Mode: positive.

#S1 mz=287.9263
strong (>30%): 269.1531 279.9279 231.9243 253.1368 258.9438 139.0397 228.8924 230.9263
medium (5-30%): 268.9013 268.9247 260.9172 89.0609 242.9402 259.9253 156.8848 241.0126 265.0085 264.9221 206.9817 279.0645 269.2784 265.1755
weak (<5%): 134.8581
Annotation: Mass differences fit HCN to 260.9172. RT = 1.2 min

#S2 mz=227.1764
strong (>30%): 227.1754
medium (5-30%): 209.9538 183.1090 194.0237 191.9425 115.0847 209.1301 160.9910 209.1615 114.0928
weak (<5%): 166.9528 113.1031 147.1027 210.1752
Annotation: The ion is C12H23N2O2+. This scan alone may not settle the call. RT = 1.3 min

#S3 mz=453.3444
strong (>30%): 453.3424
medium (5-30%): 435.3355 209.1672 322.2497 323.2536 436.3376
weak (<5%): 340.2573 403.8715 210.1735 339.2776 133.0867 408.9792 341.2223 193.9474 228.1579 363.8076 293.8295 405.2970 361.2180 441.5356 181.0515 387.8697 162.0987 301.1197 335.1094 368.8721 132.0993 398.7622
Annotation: The ion is C24H45N4O4+. This scan alone may not settle the call. RT = 2.8 min.
Fragment ions: 453.3424 = precursor; 435.3355 = C24H43N4O3+ (H2O lost); 341.2223 = C16H29N4O4+; 340.2573 = C18H34N3O3+; 228.1579 = C12H22NO3+; 209.1672 = C12H21N2O+

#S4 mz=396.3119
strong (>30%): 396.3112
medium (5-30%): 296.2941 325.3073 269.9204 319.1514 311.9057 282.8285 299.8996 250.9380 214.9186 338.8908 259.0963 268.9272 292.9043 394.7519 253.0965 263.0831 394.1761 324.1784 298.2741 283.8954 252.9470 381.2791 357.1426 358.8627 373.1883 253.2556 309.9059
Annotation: Ion formula probably C23H42NO4+. Much of the strong signal is not assigned to this ion. RT = 5.9 min

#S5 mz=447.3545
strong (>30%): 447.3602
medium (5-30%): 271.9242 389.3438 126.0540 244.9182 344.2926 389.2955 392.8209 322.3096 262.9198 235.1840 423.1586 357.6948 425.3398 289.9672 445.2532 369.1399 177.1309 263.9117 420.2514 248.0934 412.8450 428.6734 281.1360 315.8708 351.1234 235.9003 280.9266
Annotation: The ion is C25H48N2NaO3+. This ion alone may not settle the call. Much of the strong signal is not assigned to this ion. RT = 6.0 min

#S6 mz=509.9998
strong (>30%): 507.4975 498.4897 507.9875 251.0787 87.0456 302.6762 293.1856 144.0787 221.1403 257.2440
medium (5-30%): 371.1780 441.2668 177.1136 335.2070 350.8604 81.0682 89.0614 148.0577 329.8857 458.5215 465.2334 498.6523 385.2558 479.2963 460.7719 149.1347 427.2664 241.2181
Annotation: Not annotated. RT = 7.1 min

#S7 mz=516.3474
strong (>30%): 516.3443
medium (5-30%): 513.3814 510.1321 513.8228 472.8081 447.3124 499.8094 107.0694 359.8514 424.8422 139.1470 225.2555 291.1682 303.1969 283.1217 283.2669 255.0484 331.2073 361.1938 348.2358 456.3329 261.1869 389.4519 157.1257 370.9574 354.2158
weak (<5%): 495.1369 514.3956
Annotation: Unassigned. RT = 7.7 min

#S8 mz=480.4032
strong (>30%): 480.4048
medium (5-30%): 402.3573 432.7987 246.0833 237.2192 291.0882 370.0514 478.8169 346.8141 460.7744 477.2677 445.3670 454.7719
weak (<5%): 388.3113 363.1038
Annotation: Mass differences fit H2O + NH3 to 445.3670, C6H6 to 402.3573. RT = 8.1 min

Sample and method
Organism or sample type: Homo sapiens
Instrument: maXis
Sample metadata: material: facial skin swab; clinical group: healthy; extract: ethanol-water 1:1; method: C18 reverse phase, ESI positive, maXis
Project: Shiseido skin samples
